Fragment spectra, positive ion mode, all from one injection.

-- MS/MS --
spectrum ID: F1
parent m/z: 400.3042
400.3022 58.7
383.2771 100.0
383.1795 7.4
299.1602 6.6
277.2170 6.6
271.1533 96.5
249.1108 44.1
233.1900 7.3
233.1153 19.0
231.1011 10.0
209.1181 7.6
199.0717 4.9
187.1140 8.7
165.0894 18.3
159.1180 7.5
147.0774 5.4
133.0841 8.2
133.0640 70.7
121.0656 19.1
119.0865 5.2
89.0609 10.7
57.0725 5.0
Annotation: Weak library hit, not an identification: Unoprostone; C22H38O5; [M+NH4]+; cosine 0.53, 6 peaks. Ranked ion formulas (unconfirmed): C22H42NO5+ (score 0.84, explains 45%). If right, neutral C22H38O5, [M+NH4]+. Assuming C22H42NO5+: main product ions: 383.2771 C22H39O5+, 271.1533 C14H23O5+, 209.1181 C12H17O3+, 133.0640 C9H9O+, 121.0656 C8H9O+, 119.0865 C9H11+. Retention time: 1.3 min.

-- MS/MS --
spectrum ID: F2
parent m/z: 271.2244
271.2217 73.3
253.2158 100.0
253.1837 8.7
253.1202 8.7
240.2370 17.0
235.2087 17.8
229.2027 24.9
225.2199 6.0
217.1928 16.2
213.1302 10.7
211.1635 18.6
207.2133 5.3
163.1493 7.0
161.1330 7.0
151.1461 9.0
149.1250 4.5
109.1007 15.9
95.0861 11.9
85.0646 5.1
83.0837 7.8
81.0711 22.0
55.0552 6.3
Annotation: Ranked ion formulas (unconfirmed): C16H31O3+ (score 0.94, explains 34%). Assuming C16H31O3+: main product ions: 253.2158 C16H29O2+, 225.2199 C15H29O+, 109.1007 C8H13+, 95.0861 C7H11+, 85.0646 C5H9O+, 55.0552 C4H7+. Neutral losses: H2O to 253.2158, 3 H2O to 217.1928. Retention time: 0.7 min.

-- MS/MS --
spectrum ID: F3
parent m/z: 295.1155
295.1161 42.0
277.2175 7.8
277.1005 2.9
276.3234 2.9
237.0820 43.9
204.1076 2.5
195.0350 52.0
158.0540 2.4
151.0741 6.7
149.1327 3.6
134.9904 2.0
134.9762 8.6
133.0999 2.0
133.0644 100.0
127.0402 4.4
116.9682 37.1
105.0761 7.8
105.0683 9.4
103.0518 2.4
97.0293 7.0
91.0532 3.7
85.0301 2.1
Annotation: Neutral losses: C6H10O5 to 133.0644. Low-mass fragments fit 97.0293 C5H5O2+. Retention time: 0.7 min.

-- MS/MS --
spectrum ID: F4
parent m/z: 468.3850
468.3818 9.9
451.3666 4.7
451.1648 11.0
450.2944 8.8
427.1364 2.9
409.2365 1.7
408.1913 1.4
395.0929 4.8
377.0832 1.2
331.1371 1.2
317.0956 1.9
283.1729 5.0
274.2730 100.0 [C16H36NO2+]
256.2662 2.0
239.1470 2.4
235.1474 1.3
184.0730 26.2
133.0831 2.1
133.0655 1.9
124.9971 1.5
104.1074 4.3
89.0607 1.7
Annotation: Best ion formula, uncertain: C24H54NO7+. A better scan would help confirm this. Estimated probability 0.73. Retention time: 1.0 min.

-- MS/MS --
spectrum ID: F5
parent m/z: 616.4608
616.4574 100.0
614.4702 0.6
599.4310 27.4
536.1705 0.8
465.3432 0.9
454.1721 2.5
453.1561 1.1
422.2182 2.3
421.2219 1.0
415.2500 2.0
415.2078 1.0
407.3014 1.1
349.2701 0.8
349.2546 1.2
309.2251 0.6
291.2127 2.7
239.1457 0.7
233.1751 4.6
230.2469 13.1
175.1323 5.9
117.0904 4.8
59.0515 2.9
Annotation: Ranked ion formulas (unconfirmed): C36H62N3O5+ (score 0.26, explains 66%). Retention time: 0.7 min.

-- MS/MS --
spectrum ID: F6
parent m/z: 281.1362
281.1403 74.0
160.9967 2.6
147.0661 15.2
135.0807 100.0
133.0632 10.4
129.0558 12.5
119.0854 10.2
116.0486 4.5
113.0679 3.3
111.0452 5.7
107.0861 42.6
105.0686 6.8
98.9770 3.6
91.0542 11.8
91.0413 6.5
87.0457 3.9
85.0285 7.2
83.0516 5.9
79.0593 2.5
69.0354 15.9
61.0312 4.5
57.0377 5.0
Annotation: Neutral losses: C6H10O4 to 135.0807, C6H10O5 to 119.0854. Low-mass fragments fit 119.0854 C9H11+, 107.0861 C8H11+, 91.0542 C7H7+, 85.0285 C4H5O2+. Retention time: 0.7 min.

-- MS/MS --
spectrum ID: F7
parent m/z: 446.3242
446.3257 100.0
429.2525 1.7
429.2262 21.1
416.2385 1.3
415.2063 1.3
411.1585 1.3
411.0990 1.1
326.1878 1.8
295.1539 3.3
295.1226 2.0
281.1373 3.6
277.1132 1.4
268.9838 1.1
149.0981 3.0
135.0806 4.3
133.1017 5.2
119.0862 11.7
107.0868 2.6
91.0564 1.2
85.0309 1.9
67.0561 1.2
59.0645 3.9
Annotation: Low-mass fragments fit 135.0806 C9H11O+, 133.1017 C10H13+, 119.0862 C9H11+. Retention time: 1.1 min.

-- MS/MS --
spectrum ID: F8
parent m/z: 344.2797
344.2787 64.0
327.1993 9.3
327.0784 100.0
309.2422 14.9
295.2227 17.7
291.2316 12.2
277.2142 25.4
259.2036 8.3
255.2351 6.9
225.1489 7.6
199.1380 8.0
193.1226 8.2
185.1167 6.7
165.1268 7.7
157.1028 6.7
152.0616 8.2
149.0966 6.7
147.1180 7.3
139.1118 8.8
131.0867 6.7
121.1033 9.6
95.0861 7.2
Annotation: Ion C19H38NO4+, likely [M+NH4]+ of C19H34O4; structure open. Much of the strong signal is not assigned to this ion. Retention time: 1.3 min.

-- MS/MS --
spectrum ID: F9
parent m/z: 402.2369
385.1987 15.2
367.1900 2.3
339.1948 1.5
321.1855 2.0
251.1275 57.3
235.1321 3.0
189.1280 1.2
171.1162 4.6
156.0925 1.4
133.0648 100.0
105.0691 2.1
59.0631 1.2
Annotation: Ranked ion formulas (unconfirmed): C22H32N3O4+ (score 0.31, explains 97%). Retention time: 0.9 min.

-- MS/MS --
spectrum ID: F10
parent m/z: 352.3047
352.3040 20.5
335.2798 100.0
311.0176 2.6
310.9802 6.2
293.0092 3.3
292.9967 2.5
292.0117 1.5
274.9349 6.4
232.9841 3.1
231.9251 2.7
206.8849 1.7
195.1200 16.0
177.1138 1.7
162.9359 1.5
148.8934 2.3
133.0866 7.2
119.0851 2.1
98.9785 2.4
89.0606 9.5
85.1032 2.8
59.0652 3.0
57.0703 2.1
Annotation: Neutral losses: NH3 to 335.2798. Low-mass fragments fit 133.0866 C6H13O3+, 89.0606 C4H9O2+. Retention time: 1.3 min.

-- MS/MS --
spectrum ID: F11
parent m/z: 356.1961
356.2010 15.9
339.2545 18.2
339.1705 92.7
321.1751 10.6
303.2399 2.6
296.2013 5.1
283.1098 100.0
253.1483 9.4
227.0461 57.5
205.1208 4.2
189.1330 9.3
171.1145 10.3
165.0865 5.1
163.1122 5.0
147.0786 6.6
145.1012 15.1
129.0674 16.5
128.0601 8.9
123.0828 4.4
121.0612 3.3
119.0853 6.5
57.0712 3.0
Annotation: Ranked ion formulas (unconfirmed): C23H27NNaO+ (score 0.08, explains 68%). Neutral losses: NH3 to 339.1705. Low-mass fragments fit 163.1122 C11H15O+, 145.1012 C11H13+, 119.0853 C9H11+. Retention time: 1.2 min.

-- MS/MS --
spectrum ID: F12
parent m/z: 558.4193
558.4181 100.0 [precursor]
541.4290 0.9
541.3944 14.4 [C27H57O10+ loss of NH3]
541.2734 1.6
541.2318 1.3
498.2116 3.4
498.1694 3.2
498.1565 1.1
454.1671 1.6
438.1945 1.0
437.1980 1.4
415.2552 11.5 [C18H39O10+]
371.2259 0.9 [C16H35O9+]
364.1259 2.3
230.0513 1.0 [C5H12NO9+]
221.1396 1.7 [C10H21O5+]
215.1980 1.7
177.1106 4.7
171.1729 1.3
144.1006 2.5
133.0852 6.5 [C6H13O3+]
89.0608 4.3
Annotation: Tentatively CCCCCCCCCOCCOCCOCCOCCOCCOCCOCCOCCOCCO (C27H56O10, [M+NH4]+). Estimated probability 0.51. Retention time: 0.9 min.
Ranked candidates for C27H56O10 [M+NH4]+: CCCCCCCCCOCCOCCOCCOCCOCCOCCOCCOCCOCCO 51%; none of these 49%

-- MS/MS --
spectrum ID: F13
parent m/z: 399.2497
399.2518 100.0 [precursor]
356.9790 10.0
338.9686 17.1
299.1615 49.8 [C12H28O6P+]
265.1331 17.6
264.1235 7.4
256.9639 9.7
209.1083 7.6
208.1082 8.4 [C12H16O3+•]
207.0994 10.0
201.1184 6.7
199.0722 26.1 [C6H16O5P+]
136.0841 13.7
135.0812 21.6 [C9H11O+]
134.0709 7.5
133.0641 9.3 [C9H9O+]
131.0594 9.6
120.0890 6.8
119.0862 14.0 [C9H11+]
108.0907 8.7
107.0849 12.1 [C8H11+]
59.0637 6.7
Annotation: Tentatively Tri(butoxyethyl)phosphate, CCCCOCCOP(=O)(OCCOCCCC)OCCOCCCC (C18H39O7P, [M+H]+). Estimated probability 0.58. Retention time: 1.2 min.
Ranked candidates for C18H39O7P [M+H]+: Tri(butoxyethyl)phosphate, CCCCOCCOP(=O)(OCCOCCCC)OCCOCCCC 58%; none of these 42%

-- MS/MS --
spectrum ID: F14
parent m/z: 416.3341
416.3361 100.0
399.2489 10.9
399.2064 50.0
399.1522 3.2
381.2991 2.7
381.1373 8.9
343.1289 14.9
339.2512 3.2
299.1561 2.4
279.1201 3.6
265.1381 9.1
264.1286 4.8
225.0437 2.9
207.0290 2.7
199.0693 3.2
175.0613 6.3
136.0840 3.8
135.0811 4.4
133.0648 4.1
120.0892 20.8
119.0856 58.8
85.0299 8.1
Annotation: Low-mass fragments fit 135.0811 C9H11O+, 119.0856 C9H11+. Retention time: 1.1 min.

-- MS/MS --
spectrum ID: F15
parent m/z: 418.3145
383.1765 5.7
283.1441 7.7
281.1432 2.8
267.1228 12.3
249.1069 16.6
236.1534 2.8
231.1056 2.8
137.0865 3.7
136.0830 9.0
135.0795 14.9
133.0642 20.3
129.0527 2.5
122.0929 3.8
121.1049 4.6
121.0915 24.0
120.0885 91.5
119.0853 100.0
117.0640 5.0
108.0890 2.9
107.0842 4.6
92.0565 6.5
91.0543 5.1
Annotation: Low-mass fragments fit 119.0853 C9H11+, 91.0543 C7H7+. Retention time: 0.7 min.

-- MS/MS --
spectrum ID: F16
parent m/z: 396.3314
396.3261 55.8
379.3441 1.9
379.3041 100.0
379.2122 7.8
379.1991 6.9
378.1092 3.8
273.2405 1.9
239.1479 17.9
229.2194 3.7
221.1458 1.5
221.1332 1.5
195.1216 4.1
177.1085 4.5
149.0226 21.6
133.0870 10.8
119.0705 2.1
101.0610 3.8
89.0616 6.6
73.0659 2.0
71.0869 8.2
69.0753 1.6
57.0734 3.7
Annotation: Not annotated. Retention time: 1.2 min.

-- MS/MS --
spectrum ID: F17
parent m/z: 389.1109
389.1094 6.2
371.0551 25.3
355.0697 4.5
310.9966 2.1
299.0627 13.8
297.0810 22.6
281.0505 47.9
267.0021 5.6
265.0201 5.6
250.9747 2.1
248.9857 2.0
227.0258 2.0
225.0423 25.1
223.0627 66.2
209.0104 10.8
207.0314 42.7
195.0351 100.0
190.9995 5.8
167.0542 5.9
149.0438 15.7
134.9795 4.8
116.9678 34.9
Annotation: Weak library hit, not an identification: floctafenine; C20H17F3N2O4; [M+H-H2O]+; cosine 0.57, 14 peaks. Retention time: 1.4 min.

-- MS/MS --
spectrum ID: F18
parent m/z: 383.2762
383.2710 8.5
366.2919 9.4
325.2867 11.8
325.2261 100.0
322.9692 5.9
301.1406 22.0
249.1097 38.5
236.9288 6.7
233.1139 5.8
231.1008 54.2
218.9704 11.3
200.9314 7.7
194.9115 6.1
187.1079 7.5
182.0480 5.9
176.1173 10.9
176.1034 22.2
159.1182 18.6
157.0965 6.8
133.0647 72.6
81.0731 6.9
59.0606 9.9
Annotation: Best ion formula, uncertain: C22H39O5+. This ion alone may not settle the call. Retention time: 1.3 min.

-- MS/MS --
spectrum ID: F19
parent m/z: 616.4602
616.4588 100.0 [precursor]
614.4915 1.0
614.2099 0.9
599.4329 15.8 [C30H63O11+ loss of NH3]
557.1818 1.2
557.1570 2.7
557.1411 1.4
556.1318 0.8
555.3935 0.9
498.1471 1.0
478.3189 3.1
459.2755 7.6
434.2593 0.9
274.2728 6.5 [C16H36NO2+]
273.2396 1.6
265.1658 1.2 [C12H25O6+]
229.2163 1.6 [C14H29O2+]
221.1439 0.9
185.1878 0.7
177.1118 3.0 [C8H17O4+]
133.0858 4.7 [C6H13O3+]
89.0605 2.5 [C4H9O2+]
Annotation: Composition C30H66NO11+; not identified further. Likely class: Organooxygen compounds. A better scan would help confirm this. Estimated probability 0.97. Retention time: 1.1 min.

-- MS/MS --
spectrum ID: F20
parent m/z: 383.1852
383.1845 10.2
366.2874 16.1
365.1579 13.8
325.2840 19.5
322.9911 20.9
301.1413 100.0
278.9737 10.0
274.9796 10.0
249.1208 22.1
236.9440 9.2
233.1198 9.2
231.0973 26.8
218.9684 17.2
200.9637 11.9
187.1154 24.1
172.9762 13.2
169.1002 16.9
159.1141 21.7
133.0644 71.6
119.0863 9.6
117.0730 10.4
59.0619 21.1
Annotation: Low-mass fragments fit 119.0863 C9H11+. Retention time: 1.1 min.

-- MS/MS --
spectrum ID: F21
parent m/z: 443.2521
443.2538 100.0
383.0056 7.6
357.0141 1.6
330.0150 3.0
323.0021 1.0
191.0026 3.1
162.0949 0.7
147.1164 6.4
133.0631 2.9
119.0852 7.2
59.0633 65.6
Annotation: Low-mass fragments fit 147.1164 C11H15+, 119.0852 C9H11+. Retention time: 1.0 min.

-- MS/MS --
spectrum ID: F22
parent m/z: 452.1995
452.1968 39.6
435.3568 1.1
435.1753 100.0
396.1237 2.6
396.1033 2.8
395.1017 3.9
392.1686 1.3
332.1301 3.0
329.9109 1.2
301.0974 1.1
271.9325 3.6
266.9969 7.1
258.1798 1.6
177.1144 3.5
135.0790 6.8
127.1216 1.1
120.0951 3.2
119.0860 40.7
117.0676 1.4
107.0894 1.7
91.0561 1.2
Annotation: Ranked ion formulas (unconfirmed): C19H31N3NaO8+ (score 0.83, explains 65%); C25H30N3O3S+ (score 0.15, explains 65%). If right, neutral C19H31N3O8, [M+Na]+. Assuming C19H31N3NaO8+: assigned ions: 435.1753 C19H28N2NaO8+, 119.0860 C9H11+. Neutral losses: NH3 to 435.1753. Retention time: 1.0 min.

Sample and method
Run details: run type: pooled QC; method: positive ion mode
Study: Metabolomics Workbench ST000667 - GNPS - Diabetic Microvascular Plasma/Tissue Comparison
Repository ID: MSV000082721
